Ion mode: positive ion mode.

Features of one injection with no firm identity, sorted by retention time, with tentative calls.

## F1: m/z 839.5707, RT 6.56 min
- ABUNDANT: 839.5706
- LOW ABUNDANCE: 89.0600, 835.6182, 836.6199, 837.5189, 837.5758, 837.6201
Tentative composition C41H84NaO15+. Another ion of the same compound would help confirm this.

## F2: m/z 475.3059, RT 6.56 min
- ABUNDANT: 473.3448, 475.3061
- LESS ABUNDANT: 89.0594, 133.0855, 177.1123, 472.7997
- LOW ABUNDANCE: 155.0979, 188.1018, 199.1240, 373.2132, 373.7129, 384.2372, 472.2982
By mass alone: 133.0855 C6H13O3+, 89.0594 C4H9O2+.

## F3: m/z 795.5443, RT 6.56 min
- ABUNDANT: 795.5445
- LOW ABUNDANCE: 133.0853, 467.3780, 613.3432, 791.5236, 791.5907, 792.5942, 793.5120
Tentative composition C39H80NaO14+. Another ion of the same compound would help confirm this.
